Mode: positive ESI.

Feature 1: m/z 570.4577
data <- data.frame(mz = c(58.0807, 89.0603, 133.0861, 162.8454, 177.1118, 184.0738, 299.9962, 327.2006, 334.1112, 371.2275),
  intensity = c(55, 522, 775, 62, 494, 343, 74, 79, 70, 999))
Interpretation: By mass alone: 133.0861 C6H13O3+, 89.0603 C4H9O2+. Commonly read as 133.0861 (polyethylene glycol unit), 89.0603 (polyethylene glycol unit), though other structures fit. tR 13.9 min.

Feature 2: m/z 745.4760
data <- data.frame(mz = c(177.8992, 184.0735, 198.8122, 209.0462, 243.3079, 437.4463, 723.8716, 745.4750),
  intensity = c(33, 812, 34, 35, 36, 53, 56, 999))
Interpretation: A weak lead: PS 32:4, C38H66NO10P, [M+NH4]+. tR 14.2 min.
Peak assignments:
437.4463: C28H57N2O+
745.4750: precursor

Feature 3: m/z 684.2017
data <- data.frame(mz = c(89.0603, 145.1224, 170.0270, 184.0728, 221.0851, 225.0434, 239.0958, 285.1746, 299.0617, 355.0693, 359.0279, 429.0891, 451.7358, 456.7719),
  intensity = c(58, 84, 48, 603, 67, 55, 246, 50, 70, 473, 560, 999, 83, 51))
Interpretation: Likely siloxane background ion. tR 13.8 min.

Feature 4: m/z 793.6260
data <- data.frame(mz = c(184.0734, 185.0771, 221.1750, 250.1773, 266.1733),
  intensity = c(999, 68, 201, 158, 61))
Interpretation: A weak lead: SM 41:5;O2, C46H85N2O6P, [M+H]+. tR 13.6 min.

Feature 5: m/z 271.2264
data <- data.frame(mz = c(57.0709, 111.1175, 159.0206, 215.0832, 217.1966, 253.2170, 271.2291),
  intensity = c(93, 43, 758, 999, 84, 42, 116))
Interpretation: Ion formula probably C16H31O3+. This spectrum alone may not be enough to confirm it. Some main peaks are unassigned, so the spectrum may be mixed. tR 13.9 min.

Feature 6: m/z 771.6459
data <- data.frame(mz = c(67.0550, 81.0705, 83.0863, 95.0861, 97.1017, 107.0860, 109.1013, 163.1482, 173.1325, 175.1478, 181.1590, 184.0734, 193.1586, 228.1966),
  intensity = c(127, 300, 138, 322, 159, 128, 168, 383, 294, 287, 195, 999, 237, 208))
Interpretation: By mass alone: 173.1325 C13H17+, 163.1482 C12H19+, 109.1013 C8H13+, 107.0860 C8H11+, 97.1017 C7H13+, 95.0861 C7H11+, 81.0705 C6H9+. tR 13.6 min.

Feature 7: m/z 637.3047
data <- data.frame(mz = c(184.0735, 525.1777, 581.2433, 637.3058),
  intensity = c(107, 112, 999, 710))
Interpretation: Ion formula probably C33H51O8P2+. Another ion of the same compound would help confirm this. tR 14.0 min.
Peak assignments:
581.2433: C29H43O8P2+ (loss of C4H8)
637.3058: precursor

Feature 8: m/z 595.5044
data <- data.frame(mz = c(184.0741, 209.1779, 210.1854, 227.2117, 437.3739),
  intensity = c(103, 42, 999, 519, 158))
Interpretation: Candidate ion formulas, none certain: C35H67N2O5+ 0.45. tR 14.2 min.

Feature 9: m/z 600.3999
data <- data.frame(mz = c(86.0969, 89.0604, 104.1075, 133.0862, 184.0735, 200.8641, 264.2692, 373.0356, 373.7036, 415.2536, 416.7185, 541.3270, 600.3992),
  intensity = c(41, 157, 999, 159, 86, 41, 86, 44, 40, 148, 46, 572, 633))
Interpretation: Ion C30H60NNaO7P+, likely [M+Na]+ of C30H60NO7P; structure open. Class: Glycerophospholipids. tR 14.1 min.
Peak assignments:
86.0969: C5H12N+
104.1075: C5H14NO+
264.2692: C18H34N+
541.3270: C27H51NaO7P+ (loss of C3H9N)
600.3992: precursor

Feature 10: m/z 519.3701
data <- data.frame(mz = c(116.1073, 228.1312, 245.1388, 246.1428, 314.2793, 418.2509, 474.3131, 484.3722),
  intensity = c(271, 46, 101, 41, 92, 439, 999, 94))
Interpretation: Losses from the precursor: C2H7N to 474.3131. By mass alone: 116.1073 C6H14NO+. tR 13.6 min.

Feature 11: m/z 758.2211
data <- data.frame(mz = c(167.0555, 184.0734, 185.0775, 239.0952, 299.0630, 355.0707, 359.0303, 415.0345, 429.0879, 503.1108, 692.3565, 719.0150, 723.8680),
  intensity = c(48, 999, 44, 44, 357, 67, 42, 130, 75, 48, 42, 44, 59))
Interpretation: Likely siloxane background ion. tR 13.7 min.

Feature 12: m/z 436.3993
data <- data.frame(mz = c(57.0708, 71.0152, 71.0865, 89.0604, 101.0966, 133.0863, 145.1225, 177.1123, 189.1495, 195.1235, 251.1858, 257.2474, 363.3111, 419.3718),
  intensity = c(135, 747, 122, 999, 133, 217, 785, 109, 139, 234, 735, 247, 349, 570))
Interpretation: Tentatively 1-[2-[2-[2-(2-butoxyethoxy)ethoxy]ethoxy]ethoxy]dodecane, CCCCCCCCCCCCOCCOCCOCCOCCOCCCC or a related isomer (C24H50O5, [M+NH4]+). Class: Organooxygen compounds. tR 13.7 min.
Structure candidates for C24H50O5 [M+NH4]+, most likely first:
0.57 1-[2-[2-[2-(2-butoxyethoxy)ethoxy]ethoxy]ethoxy]dodecane, CCCCCCCCCCCCOCCOCCOCCOCCOCCCC
0.43 other
Peak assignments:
57.0708: C4H9+
71.0865: C5H11+
101.0966: C6H13O+
145.1225: C8H17O2+
195.1235: C8H19O5+
251.1858: C12H27O5+ (loss of C12H27N)
363.3111: C20H43O5+ (loss of C4H11N)
419.3718: C24H51O5+ (loss of NH3)

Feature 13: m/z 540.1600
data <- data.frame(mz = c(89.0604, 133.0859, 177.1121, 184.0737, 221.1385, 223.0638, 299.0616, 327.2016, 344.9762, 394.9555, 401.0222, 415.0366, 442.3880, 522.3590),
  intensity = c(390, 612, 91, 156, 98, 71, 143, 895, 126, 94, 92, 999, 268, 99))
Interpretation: By mass alone: 133.0859 C6H13O3+, 89.0604 C4H9O2+. Commonly read as 133.0859 (polyethylene glycol unit), 89.0604 (polyethylene glycol unit), though other structures fit. tR 14.1 min.

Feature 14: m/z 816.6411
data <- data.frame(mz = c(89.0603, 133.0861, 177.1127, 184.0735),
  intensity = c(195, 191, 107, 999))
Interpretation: By mass alone: 133.0861 C6H13O3+, 89.0603 C4H9O2+. Commonly read as 133.0861 (polyethylene glycol unit), 89.0603 (polyethylene glycol unit), though other structures fit. tR 14.2 min.

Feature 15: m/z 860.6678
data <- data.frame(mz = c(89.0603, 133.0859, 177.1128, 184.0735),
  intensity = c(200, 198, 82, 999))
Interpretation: By mass alone: 133.0859 C6H13O3+, 89.0603 C4H9O2+. Commonly read as 133.0859 (polyethylene glycol unit), 89.0603 (polyethylene glycol unit), though other structures fit. tR 14.0 min.

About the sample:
Organism or sample type: Mus musculus
Mass spectrometer: Q Exactive
Material: whole brain
Extract: chloroform lipid extract, 3x diluted
Genotype: wild type
Project: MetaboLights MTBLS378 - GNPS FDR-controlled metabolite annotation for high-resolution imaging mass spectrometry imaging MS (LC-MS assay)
